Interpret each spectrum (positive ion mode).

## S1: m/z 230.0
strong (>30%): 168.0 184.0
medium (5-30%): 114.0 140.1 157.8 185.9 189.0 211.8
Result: Reads as inorganic or metal-containing ion. A better scan would help confirm this. Elutes at 8.0 min. Collision energy 35.

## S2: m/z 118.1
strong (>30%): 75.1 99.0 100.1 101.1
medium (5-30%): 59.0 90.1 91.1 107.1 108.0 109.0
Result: Tentative composition C5H12NO2+. Elutes at 8.1 min. Collision energy 35.

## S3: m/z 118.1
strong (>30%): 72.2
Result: Tentative composition C5H12NO2+. Elutes at 8.2 min. Collision energy 35.

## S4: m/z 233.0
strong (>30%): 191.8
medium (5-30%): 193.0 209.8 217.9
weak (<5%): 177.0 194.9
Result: Reads as inorganic or metal-containing ion. A better scan would help confirm this. Elutes at 8.4 min. Collision energy 35.

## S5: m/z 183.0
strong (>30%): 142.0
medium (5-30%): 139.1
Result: Reads as inorganic or metal-containing ion. A better scan would help confirm this. Elutes at 8.5 min. Collision energy 35.

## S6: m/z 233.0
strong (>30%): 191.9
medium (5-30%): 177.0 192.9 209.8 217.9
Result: Reads as inorganic or metal-containing ion. Elutes at 8.7 min. Collision energy 35.

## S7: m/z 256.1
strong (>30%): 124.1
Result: Tentative composition C11H14NO6+. A better scan would help confirm this. Elutes at 9.1 min. Collision energy 35.

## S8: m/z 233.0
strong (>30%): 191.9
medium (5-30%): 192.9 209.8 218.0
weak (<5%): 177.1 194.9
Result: Reads as inorganic or metal-containing ion. Elutes at 9.5 min. Collision energy 35.

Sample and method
Listed for the study as a whole: Physcomitrium patens, blank sample
Acquired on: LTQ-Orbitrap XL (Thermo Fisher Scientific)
Sample metadata: strain: Gransden; tissue: gametophore; organism: Physcomitrium patens
Project: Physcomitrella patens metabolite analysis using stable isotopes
